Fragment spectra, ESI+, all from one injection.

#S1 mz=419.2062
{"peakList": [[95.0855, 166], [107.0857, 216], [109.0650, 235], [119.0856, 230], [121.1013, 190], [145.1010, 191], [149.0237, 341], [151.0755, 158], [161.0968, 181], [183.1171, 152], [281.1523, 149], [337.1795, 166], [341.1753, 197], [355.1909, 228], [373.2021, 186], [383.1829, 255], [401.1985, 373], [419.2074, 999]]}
C23H31O7+; most likely C23H30O7 as [M+H]+. No structure assigned. Estimated probability 0.71. Elutes at 7.3 min.
Peak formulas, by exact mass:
  m/z 95.0855 C7H11+
  m/z 107.0857 C8H11+
  m/z 109.0650 C7H9O+
  m/z 119.0856 C9H11+
  m/z 121.1013 C9H13+
  m/z 145.1010 C11H13+
  m/z 149.0237 C8H5O3+
  m/z 151.0755 C9H11O2+
  m/z 161.0968 C11H13O+
  m/z 183.1171 C14H15+
  m/z 337.1795 C22H25O3+ (loss of CH6O4)
  m/z 341.1753 C21H25O4+ (loss of C2H6O3)
  m/z 355.1909 C22H27O4+ (loss of CH2O2 + H2O)
  m/z 373.2021 C22H29O5+ (loss of CH2O2)
  m/z 419.2074 C23H31O7+ (precursor)

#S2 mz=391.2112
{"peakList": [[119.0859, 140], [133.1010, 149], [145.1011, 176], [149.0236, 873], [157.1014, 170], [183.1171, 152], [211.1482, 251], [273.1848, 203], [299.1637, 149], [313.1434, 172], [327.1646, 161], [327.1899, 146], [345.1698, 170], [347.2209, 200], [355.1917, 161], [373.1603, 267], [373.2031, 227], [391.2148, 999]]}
Precursor loses CO2 to 347.2209, C2H6O to 345.1698, C6H12O6 to 211.1482. Small ions: 157.1014 C12H13+, 145.1011 C11H13+, 133.1010 C10H13+, 119.0859 C9H11+. Formula: undetermined. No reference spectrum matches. Elutes at 7.5 min.

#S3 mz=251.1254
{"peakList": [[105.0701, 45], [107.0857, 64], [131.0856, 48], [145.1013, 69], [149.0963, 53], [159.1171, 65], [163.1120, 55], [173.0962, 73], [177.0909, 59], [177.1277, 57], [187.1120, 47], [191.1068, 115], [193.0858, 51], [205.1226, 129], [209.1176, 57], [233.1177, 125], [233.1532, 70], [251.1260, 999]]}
C12H20NaO4+; most likely C12H20O4 as [M+Na]+. No structure assigned. Estimated probability 0.86. Elutes at 7.0 min.
Peak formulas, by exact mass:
  m/z 105.0701 C8H9+
  m/z 107.0857 C8H11+
  m/z 131.0856 C10H11+
  m/z 145.1013 C11H13+
  m/z 149.0963 C10H13O+
  m/z 159.1171 C12H15+ (loss of H5NaO4)
  m/z 163.1120 C11H15O+ (loss of CH5NaO3)
  m/z 173.0962 C12H13O+ (loss of H7NaO3)
  m/z 177.0909 C11H13O2+ (loss of CH7NaO2)
  m/z 177.1277 C12H17O+ (loss of H3NaO3)
  m/z 191.1068 C12H15O2+ (loss of H5NaO2)
  m/z 209.1176 C12H17O3+ (loss of H3NaO)
  m/z 251.1260 C12H20NaO4+ (precursor)

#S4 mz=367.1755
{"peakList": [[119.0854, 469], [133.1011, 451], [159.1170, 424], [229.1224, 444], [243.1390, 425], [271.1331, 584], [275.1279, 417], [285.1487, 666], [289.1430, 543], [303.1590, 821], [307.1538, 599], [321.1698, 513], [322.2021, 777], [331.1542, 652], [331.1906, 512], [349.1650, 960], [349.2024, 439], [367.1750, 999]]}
C19H27O7+; most likely C19H26O7 as [M+H]+. No structure assigned. Estimated probability 0.83. Elutes at 7.1 min.
Peak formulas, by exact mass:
  m/z 119.0854 C9H11+
  m/z 133.1011 C10H13+
  m/z 159.1170 C12H15+
  m/z 229.1224 C15H17O2+
  m/z 243.1390 C16H19O2+
  m/z 271.1331 C17H19O3+ (loss of C2H8O4)
  m/z 275.1279 C16H19O4+ (loss of C3H8O3)
  m/z 285.1487 C18H21O3+ (loss of CH6O4)
  m/z 289.1430 C17H21O4+ (loss of C2H6O3)
  m/z 303.1590 C18H23O4+ (loss of CH2O2 + H2O)
  m/z 307.1538 C17H23O5+ (loss of C2H4O2)
  m/z 321.1698 C18H25O5+ (loss of CH2O2)
  m/z 331.1542 C19H23O5+ (loss of 2 H2O)
  m/z 349.1650 C19H25O6+ (loss of H2O)
  m/z 367.1750 C19H27O7+ (precursor)
Ranked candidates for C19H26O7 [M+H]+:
  0.15 Longilactone, CC1=CC(=O)C(O)C2(C)C1C(O)C1OC(=O)C3C(C)C(O)C(O)C2C13C
  0.85 none of these

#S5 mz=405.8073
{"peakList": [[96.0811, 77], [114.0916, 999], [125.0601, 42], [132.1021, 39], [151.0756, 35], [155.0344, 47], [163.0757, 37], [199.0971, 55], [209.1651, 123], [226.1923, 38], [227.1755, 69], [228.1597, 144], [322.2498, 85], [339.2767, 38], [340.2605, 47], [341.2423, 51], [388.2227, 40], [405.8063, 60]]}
Small ions: 114.0916 C6H12NO+, 96.0811 C6H10N+. Formula: undetermined. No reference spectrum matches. Elutes at 5.0 min.

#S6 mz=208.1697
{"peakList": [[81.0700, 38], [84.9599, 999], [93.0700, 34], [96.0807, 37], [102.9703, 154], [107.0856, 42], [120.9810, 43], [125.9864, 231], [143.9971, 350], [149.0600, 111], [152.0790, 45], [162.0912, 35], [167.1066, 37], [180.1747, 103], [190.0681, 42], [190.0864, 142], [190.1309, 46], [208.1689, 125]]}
Tentative composition C13H22NO+. This ion alone may not settle the call. Much of the strong signal is not assigned to this ion. Elutes at 7.5 min.

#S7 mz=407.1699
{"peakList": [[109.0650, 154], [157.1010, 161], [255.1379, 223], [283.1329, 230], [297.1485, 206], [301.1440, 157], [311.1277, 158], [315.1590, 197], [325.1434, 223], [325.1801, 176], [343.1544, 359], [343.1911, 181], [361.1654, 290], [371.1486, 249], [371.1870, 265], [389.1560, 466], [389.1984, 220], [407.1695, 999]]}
C21H27O8+; most likely C21H26O8 as [M+H]+. No structure assigned. Estimated probability 0.84. Elutes at 6.1 min.
Peak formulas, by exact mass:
  m/z 109.0650 C7H9O+
  m/z 157.1010 C12H13+
  m/z 255.1379 C17H19O2+
  m/z 283.1329 C18H19O3+
  m/z 297.1485 C19H21O3+
  m/z 301.1440 C18H21O4+
  m/z 311.1277 C19H19O4+ (loss of C2H8O4)
  m/z 315.1590 C19H23O4+ (loss of C2H4O4)
  m/z 325.1434 C20H21O4+ (loss of CH6O4)
  m/z 343.1544 C20H23O5+ (loss of CH2O2 + H2O)
  m/z 361.1654 C20H25O6+ (loss of CH2O2)
  m/z 371.1486 C21H23O6+ (loss of 2 H2O)
  m/z 407.1695 C21H27O8+ (precursor)

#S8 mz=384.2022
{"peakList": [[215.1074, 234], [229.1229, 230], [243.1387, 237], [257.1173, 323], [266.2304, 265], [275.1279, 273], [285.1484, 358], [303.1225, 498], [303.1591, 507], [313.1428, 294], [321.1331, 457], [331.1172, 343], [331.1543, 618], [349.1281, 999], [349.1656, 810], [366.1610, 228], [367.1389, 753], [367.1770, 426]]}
C19H30NO7+; most likely C19H26O7 as [M+NH4]+. No structure assigned. Estimated probability 0.96. Elutes at 5.3 min.
Peak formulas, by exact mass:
  m/z 243.1387 C16H19O2+
  m/z 257.1173 C16H17O3+
  m/z 275.1279 C16H19O4+
  m/z 285.1484 C18H21O3+ (loss of CH9NO4)
  m/z 303.1225 C17H19O5+ (loss of C2H11NO2)
  m/z 303.1591 C18H23O4+ (loss of CH7NO3)
  m/z 313.1428 C19H21O4+ (loss of H9NO3)
  m/z 321.1331 C17H21O6+ (loss of C2H9NO)
  m/z 331.1543 C19H23O5+ (loss of 2 H2O + NH3)
  m/z 349.1656 C19H25O6+ (loss of H2O + NH3)
  m/z 367.1770 C19H27O7+ (loss of NH3)

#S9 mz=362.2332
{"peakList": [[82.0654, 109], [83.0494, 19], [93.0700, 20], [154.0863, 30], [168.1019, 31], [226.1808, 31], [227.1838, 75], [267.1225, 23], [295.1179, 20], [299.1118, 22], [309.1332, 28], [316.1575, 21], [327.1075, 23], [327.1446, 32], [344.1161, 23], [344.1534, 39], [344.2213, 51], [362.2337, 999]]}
Tentative composition C21H32NO4+. Estimated probability 0.78. Elutes at 4.9 min.
Peak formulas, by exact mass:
  m/z 82.0654 C5H8N+
  m/z 83.0494 C5H7O+
  m/z 93.0700 C7H9+
  m/z 154.0863 C8H12NO2+
  m/z 168.1019 C9H14NO2+
  m/z 226.1808 C13H24NO2+
  m/z 344.2213 C21H30NO3+ (loss of H2O)
  m/z 362.2337 C21H32NO4+ (precursor)

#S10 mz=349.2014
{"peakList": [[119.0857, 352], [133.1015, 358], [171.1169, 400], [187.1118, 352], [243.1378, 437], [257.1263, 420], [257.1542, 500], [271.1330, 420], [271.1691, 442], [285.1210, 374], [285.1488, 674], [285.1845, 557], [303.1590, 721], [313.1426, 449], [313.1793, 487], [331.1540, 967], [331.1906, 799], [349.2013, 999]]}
C20H29O5+; most likely C20H28O5 as [M+H]+. No structure assigned. Estimated probability 0.86. Elutes at 7.1 min.
Peak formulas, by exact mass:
  m/z 119.0857 C9H11+
  m/z 133.1015 C10H13+
  m/z 171.1169 C13H15+
  m/z 187.1118 C13H15O+
  m/z 243.1378 C16H19O2+
  m/z 257.1542 C17H21O2+ (loss of C3H8O3)
  m/z 271.1330 C17H19O3+ (loss of C3H10O2)
  m/z 271.1691 C18H23O2+ (loss of C2H6O3)
  m/z 285.1488 C18H21O3+ (loss of C2H8O2)
  m/z 285.1845 C19H25O2+ (loss of CH2O2 + H2O)
  m/z 303.1590 C18H23O4+ (loss of C2H6O)
  m/z 313.1793 C20H25O3+ (loss of 2 H2O)
  m/z 331.1906 C20H27O4+ (loss of H2O)
  m/z 349.2013 C20H29O5+ (precursor)

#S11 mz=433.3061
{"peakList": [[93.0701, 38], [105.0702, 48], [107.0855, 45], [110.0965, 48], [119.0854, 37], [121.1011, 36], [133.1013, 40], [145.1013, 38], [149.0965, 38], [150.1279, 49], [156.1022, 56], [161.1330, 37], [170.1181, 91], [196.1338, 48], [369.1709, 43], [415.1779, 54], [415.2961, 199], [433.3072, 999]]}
The ion is C25H41N2O4+. This scan alone may not settle the call. Estimated probability 0.97. Elutes at 5.8 min.
Peak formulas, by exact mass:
  m/z 93.0701 C7H9+
  m/z 105.0702 C8H9+
  m/z 107.0855 C8H11+
  m/z 110.0965 C7H12N+
  m/z 119.0854 C9H11+
  m/z 121.1011 C9H13+
  m/z 133.1013 C10H13+
  m/z 145.1013 C11H13+
  m/z 149.0965 C10H13O+
  m/z 150.1279 C10H16N+
  m/z 156.1022 C8H14NO2+
  m/z 161.1330 C12H17+
  m/z 170.1181 C9H16NO2+
  m/z 196.1338 C11H18NO2+
  m/z 415.2961 C25H39N2O3+ (loss of H2O)
  m/z 433.3072 C25H41N2O4+ (precursor)

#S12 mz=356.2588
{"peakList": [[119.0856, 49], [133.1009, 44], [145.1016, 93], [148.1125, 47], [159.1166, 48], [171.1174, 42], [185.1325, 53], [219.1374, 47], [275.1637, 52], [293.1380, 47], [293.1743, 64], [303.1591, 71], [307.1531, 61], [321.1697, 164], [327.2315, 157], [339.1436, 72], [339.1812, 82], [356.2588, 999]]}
Small ions: 171.1174 C13H15+, 159.1166 C12H15+, 148.1125 C10H14N+, 145.1016 C11H13+, 133.1009 C10H13+, 119.0856 C9H11+. Formula: undetermined. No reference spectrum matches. Elutes at 7.3 min.

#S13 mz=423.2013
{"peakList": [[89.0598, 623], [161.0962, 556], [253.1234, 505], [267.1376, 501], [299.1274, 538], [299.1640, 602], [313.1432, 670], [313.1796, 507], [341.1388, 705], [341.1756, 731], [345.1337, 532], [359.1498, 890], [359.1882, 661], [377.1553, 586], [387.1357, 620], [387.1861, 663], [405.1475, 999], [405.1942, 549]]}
Tentative composition C22H31O8+. Estimated probability 0.89. Elutes at 6.0 min.
Peak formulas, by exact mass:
  m/z 89.0598 C4H9O2+
  m/z 161.0962 C11H13O+
  m/z 299.1640 C19H23O3+
  m/z 313.1432 C19H21O4+
  m/z 313.1796 C20H25O3+
  m/z 341.1388 C20H21O5+ (loss of C2H10O3)
  m/z 341.1756 C21H25O4+ (loss of CH6O4)
  m/z 345.1337 C19H21O6+ (loss of C3H10O2)
  m/z 359.1498 C20H23O6+ (loss of C2H8O2)

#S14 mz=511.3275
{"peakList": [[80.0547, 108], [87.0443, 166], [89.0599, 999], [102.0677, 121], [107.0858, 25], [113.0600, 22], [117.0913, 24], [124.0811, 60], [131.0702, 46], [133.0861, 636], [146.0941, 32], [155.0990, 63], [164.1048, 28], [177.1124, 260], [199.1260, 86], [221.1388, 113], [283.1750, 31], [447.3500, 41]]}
Small ions: 133.0861 C6H13O3+, 89.0599 C4H9O2+, 87.0443 C4H7O2+. Commonly read as 133.0861 (polyethylene glycol unit), 89.0599 (polyethylene glycol unit), though other structures fit. Candidate ion formulas, none certain: C28H47O8+, score 0.38. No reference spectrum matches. Elutes at 5.6 min.

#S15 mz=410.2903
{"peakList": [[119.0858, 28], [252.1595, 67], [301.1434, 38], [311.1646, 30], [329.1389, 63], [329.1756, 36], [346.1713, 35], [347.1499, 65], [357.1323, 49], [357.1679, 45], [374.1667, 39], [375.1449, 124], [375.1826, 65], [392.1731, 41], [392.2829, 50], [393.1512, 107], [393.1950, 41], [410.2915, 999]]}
Small ions: 119.0858 C9H11+. Formula: undetermined. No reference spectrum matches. Elutes at 5.8 min.

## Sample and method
Source given for the study: environmental samples
Mass spectrometer: Q-Exactive
Preparation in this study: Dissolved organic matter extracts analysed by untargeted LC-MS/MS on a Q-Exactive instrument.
Method: Q-Exactive LC-MS/MS
Material: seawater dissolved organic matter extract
Project: DOM Scripps Pier - 02162016
Accession: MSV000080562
